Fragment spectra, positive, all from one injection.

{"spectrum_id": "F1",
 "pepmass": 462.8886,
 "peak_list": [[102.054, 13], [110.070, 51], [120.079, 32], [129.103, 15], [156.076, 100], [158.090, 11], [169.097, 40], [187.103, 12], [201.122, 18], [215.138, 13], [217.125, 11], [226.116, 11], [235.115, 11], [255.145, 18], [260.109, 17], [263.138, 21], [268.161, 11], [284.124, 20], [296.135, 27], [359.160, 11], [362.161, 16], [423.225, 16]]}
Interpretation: Fragments with one fitting formula: 102.054 C4H8NO2+. Formula: undetermined. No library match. Observed at 2.8 min.

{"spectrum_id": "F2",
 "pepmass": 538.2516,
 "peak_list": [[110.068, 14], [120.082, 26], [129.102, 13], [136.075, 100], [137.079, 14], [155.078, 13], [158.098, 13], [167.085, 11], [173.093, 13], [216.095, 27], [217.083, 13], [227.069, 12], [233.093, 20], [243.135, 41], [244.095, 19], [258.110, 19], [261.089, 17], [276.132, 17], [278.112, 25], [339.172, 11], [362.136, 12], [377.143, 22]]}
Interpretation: Likely formula C24H35N5O9 ([M+H]+, ion C24H36N5O9+). This scan alone may not settle the call. Confidence 0.80. Observed at 2.8 min.
Peaks: 136.075 C8H10NO+; 167.085 C13H11+; 173.093 C10H11N3+•; 217.083 C11H11N3O2+•; 227.069 C14H11O3+; 233.093 C15H11N3+•; 244.095 C14H14NO3+; 261.089 C18H13O2+; 276.132 C14H18N3O3+; 278.112 C13H16N3O4+; 362.136 C22H20NO4+ (loss of C2H16N4O5); 377.143 C17H21N4O6+ (loss of C7H15NO3)

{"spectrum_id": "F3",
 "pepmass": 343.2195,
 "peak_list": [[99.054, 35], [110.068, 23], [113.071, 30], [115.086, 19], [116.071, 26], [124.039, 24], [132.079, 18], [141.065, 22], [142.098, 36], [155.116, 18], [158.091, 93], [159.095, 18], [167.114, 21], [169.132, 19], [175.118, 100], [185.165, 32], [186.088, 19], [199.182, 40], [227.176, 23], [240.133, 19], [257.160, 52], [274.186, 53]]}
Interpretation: Fragments with one fitting formula: 141.065 C6H9N2O2+, 116.071 C5H10NO2+, 115.086 C5H11N2O+, 113.071 C5H9N2O+. Formula: undetermined. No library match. Observed at 2.9 min.

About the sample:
Mass spectrometer: maXis
Preparation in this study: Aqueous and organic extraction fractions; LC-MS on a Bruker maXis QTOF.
Sample: run type: pooled QC
Data set: Mouse dataset
